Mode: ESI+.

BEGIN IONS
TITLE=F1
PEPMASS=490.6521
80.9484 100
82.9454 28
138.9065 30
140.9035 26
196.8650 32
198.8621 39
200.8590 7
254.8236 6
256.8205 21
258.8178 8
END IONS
Reads as inorganic or metal-containing ion. Eluted at 2033 s.

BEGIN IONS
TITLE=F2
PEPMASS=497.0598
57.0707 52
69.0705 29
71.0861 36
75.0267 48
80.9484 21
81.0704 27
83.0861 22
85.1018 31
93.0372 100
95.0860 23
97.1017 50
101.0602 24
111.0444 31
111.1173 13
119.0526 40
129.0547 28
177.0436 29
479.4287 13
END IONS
Small ions: 129.0547 C6H9O3+, 111.1173 C8H15+, 111.0444 C6H7O2+, 101.0602 C5H9O2+, 97.1017 C7H13+, 95.0860 C7H11+, 85.1018 C6H13+, 83.0861 C6H11+, 81.0704 C6H9+, 71.0861 C5H11+, 69.0705 C5H9+. No confident formula. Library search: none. Eluted at 2036 s.

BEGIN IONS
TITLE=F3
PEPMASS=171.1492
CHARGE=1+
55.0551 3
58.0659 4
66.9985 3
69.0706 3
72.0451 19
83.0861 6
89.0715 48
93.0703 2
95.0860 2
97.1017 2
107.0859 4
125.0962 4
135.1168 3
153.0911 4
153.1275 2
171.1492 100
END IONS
Tentatively 3-Cyclohexyl-1,1-dimethylurea, CN(C)C(=O)NC1CCCCC1 or a related isomer (C9H18N2O, [M+H]+). Eluted at 2037 s.
Possible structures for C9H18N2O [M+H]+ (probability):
- 3-Cyclohexyl-1,1-dimethylurea, CN(C)C(=O)NC1CCCCC1, p=0.31
- other, p=0.69
Peak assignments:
- 171.1492 C9H19N2O+ precursor
- 125.0962 C8H13O+ (loss of CH6N2)
- 107.0859 C8H11+ (loss of CH8N2O)
- 97.1017 C7H13+ (loss of C2H6N2O)
- 95.0860 C7H11+ (loss of C2H8N2O)
- 93.0703 C7H9+ (loss of C2H10N2O)
- 89.0715 C3H9N2O+ (loss of C6H10)
- 83.0861 C6H11+ (loss of C3H8N2O)
- 72.0451 C3H6NO+ (loss of C6H13N)
- 69.0706 C5H9+
- 58.0659 C3H8N+
- 55.0551 C4H7+

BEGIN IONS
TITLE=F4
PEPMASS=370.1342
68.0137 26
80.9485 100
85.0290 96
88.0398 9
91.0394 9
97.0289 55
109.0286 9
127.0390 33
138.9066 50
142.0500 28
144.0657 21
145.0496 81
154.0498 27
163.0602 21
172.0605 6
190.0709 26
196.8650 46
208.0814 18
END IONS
Best ion formula, uncertain: C13H24NO11+. Eluted at 2037 s.
Peak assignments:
- 208.0814 C7H14NO6+
- 190.0709 C7H12NO5+
- 172.0605 C7H10NO4+
- 163.0602 C6H11O5+
- 154.0498 C7H8NO3+
- 145.0496 C6H9O4+
- 144.0657 C6H10NO3+
- 142.0500 C6H8NO3+
- 127.0390 C6H7O3+
- 109.0286 C6H5O2+
- 97.0289 C5H5O2+
- 91.0394 C3H7O3+
- 88.0398 C3H6NO2+
- 85.0290 C4H5O2+
- 68.0137 C3H2NO+

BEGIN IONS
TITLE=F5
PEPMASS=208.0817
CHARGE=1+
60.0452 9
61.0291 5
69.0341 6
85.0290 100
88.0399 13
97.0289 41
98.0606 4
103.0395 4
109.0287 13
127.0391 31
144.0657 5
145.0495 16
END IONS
Ion C7H14NO6+, likely [M+H]+ of C7H13NO6; structure open. Eluted at 2037 s.
Possible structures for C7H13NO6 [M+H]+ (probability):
- O=CNC1OC(CO)C(O)C(O)C1O, p=0.15
- other, p=0.85
Peak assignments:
- 145.0495 C6H9O4+ (loss of CH5NO2)
- 144.0657 C6H10NO3+ (loss of CH2O2 + H2O)
- 127.0391 C6H7O3+ (loss of CH7NO3)
- 109.0287 C6H5O2+ (loss of CH9NO4)
- 103.0395 C4H7O3+
- 98.0606 C5H8NO+
- 97.0289 C5H5O2+
- 88.0399 C3H6NO2+
- 85.0290 C4H5O2+
- 69.0341 C4H5O+
- 61.0291 C2H5O2+
- 60.0452 C2H6NO+

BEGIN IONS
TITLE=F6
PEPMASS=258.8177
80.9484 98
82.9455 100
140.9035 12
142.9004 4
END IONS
Reads as inorganic or metal-containing ion. Eluted at 2037 s.

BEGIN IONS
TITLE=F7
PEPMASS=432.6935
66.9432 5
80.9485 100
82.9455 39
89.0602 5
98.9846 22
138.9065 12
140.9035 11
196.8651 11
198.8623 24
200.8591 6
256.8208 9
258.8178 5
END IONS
Reads as inorganic or metal-containing ion. Eluted at 2040 s.

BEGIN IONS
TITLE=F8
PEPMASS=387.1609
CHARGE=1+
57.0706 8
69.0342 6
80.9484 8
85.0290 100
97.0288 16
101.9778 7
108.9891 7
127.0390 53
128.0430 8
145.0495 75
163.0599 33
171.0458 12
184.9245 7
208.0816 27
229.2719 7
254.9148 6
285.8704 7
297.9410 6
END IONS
Small ions: 127.0390 C6H7O3+, 97.0288 C5H5O2+, 85.0290 C4H5O2+. No confident formula. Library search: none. Eluted at 2040 s.

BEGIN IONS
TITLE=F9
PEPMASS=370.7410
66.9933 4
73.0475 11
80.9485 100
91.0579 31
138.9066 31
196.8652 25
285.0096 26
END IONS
Reads as salt cluster ion (Cl6Na7+). Eluted at 2044 s.

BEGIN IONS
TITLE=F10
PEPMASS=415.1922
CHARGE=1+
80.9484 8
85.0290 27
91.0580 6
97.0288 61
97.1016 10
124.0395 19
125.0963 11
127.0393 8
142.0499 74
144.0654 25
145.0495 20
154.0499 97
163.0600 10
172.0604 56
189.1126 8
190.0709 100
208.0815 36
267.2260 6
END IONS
Small ions: 154.0499 C7H8NO3+, 142.0499 C6H8NO3+, 127.0393 C6H7O3+, 125.0963 C8H13O+, 124.0395 C6H6NO2+, 97.1016 C7H13+, 97.0288 C5H5O2+, 85.0290 C4H5O2+. No confident formula. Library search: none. Eluted at 2047 s.

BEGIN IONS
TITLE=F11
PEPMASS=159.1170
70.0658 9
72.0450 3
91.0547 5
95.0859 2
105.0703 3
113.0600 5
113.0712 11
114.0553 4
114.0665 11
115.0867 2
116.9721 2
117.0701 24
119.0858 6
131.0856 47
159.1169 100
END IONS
Precursor loses C2H4 to 131.0856, C3H6 to 117.0701, C5H8 to 91.0547. Small ions: 131.0856 C10H11+, 119.0858 C9H11+, 117.0701 C9H9+, 105.0703 C8H9+, 91.0547 C7H7+. No confident formula. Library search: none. Eluted at 2050 s.

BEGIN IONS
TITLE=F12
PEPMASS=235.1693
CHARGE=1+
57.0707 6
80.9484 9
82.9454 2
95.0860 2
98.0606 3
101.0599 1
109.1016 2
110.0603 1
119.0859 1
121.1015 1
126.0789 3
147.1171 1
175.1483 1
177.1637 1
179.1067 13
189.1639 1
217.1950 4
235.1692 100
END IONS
Ion C15H23O2+, likely [M+H]+ of C15H22O2; structure open. Eluted at 2050 s.
Possible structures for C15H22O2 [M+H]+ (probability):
- 3,5-Ditert-butyl-4-hydroxybenzaldehyde, CC(C)(C)c1cc(C=O)cc(C(C)(C)C)c1O, p=0.17
- 3,5-Di-tert-butylsalicylaldehyde, CC(C)(C)c1cc(C=O)c(O)c(C(C)(C)C)c1, p=0.11
- 2-methylpropyl 4-butylbenzoate, CCCCc1ccc(C(=O)OCC(C)C)cc1, p=0.04
- other, p=0.68
Peak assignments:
- 235.1692 C15H23O2+ precursor
- 189.1639 C14H21+ (loss of CH2O2)
- 179.1067 C11H15O2+ (loss of C4H8)
- 177.1637 C13H21+ (loss of C2H2O2)
- 175.1483 C13H19+ (loss of C2H4O2)
- 147.1171 C11H15+ (loss of C4H8O2)
- 121.1015 C9H13+
- 119.0859 C9H11+
- 109.1016 C8H13+
- 101.0599 C5H9O2+
- 95.0860 C7H11+
- 57.0707 C4H9+

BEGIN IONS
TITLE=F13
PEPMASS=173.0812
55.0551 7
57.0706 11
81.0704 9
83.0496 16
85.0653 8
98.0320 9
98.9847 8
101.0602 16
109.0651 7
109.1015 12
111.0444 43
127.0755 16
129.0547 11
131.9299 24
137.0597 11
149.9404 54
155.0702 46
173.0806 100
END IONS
Ion formula C8H13O4+; adduct and structure open. Eluted at 2053 s.
Peak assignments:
- 173.0806 C8H13O4+ precursor
- 155.0702 C8H11O3+ (loss of H2O)
- 137.0597 C8H9O2+ (loss of 2 H2O)
- 129.0547 C6H9O3+ (loss of C2H4O)
- 127.0755 C7H11O2+ (loss of CH2O2)
- 111.0444 C6H7O2+ (loss of C2H6O2)
- 109.0651 C7H9O+ (loss of CH2O2 + H2O)
- 101.0602 C5H9O2+ (loss of C3H4O2)
- 85.0653 C5H9O+ (loss of C3H4O3)
- 83.0496 C5H7O+ (loss of C3H6O3)
- 81.0704 C6H9+ (loss of C2H4O4)
- 57.0706 C4H9+
- 55.0551 C4H7+

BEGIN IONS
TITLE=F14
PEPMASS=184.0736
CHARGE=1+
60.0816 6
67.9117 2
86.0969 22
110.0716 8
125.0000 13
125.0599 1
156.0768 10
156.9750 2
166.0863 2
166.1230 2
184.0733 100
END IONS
Precursor loses C3H9N to 125.0000, H3PO4 to 86.0969. Small ions: 156.0768 C6H10N3O2+, 110.0716 C5H8N3+, 86.0969 C5H12N+. Possible markers: 110.0716 (histidine immonium). No confident formula. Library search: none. Eluted at 2053 s.

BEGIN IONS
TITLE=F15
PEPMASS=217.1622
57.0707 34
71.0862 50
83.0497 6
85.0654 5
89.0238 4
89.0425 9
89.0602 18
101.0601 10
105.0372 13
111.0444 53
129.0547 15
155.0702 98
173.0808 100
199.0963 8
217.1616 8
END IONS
Small ions: 71.0862 C5H11+. No confident formula. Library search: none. Eluted at 2053 s.

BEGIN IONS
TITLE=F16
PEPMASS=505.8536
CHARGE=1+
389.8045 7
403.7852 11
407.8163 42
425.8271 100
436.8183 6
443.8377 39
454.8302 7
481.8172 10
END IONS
Reads as inorganic or metal-containing ion. Eluted at 2056 s.

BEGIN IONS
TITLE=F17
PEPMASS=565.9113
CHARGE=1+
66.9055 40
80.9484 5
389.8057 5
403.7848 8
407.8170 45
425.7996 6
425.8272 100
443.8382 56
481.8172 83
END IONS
Reads as inorganic or metal-containing ion. Eluted at 2057 s.

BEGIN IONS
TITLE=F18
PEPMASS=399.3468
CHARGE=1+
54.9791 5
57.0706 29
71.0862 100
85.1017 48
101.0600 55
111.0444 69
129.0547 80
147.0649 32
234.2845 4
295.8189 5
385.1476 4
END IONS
Ion C24H47O4+, likely [M+H]+ of C24H46O4; structure open. Class: Fatty Acyls. Eluted at 2057 s.
Possible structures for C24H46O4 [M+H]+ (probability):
- bis(7-methyloctyl) hexanedioate, CC(C)CCCCCCOC(=O)CCCCC(=O)OCCCCCCC(C)C, p=0.16
- dinonyl hexanedioate, CCCCCCCCCOC(=O)CCCCC(=O)OCCCCCCCCC, p=0.03
- other, p=0.81
Peak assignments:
- 147.0649 C6H11O4+
- 129.0547 C6H9O3+
- 111.0444 C6H7O2+
- 101.0600 C5H9O2+
- 85.1017 C6H13+
- 71.0862 C5H11+
- 57.0706 C4H9+

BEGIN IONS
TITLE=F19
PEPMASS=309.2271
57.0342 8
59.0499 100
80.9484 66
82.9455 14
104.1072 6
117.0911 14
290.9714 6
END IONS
Best ion formula, uncertain: C15H33O6+. This spectrum alone may not be enough to confirm it. Eluted at 2057 s.
Peak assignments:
- 117.0911 C6H13O2+
- 59.0499 C3H7O+
- 57.0342 C3H5O+

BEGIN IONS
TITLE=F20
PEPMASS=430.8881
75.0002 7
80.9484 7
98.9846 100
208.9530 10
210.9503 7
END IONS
Reads as inorganic or metal-containing ion. Eluted at 2060 s.

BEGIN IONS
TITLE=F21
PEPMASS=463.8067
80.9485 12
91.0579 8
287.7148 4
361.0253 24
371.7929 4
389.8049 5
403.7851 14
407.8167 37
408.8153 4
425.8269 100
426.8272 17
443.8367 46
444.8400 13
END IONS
Reads as inorganic or metal-containing ion. Eluted at 2060 s.

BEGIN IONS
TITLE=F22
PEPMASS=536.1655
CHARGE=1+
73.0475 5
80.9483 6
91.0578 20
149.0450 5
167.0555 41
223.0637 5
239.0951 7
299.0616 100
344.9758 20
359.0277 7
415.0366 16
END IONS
Reads as siloxane background ion. Eluted at 2060 s.

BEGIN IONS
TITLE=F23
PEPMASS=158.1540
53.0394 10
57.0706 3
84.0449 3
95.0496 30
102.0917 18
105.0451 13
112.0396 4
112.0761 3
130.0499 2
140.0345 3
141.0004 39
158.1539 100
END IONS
Ion C9H20NO+, likely [M+H]+ of C9H19NO; structure open. Eluted at 2063 s.

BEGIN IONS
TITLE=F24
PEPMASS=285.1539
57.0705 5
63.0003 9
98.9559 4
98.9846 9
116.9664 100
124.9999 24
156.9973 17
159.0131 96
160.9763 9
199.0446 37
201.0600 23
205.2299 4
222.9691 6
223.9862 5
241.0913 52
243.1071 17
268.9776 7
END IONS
Precursor loses C3H6 to 243.1071. Small ions: 57.0705 C4H9+. No confident formula. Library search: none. Eluted at 2063 s.

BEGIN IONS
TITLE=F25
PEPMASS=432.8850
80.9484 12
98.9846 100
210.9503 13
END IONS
Reads as inorganic or metal-containing ion. Eluted at 2064 s.

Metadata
Source given for the study: Bathymodiolus antarcticus|1684310
Instrument: Q Exactive
Preparation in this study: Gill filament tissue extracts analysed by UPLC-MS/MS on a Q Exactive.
Material: gill filament
Project: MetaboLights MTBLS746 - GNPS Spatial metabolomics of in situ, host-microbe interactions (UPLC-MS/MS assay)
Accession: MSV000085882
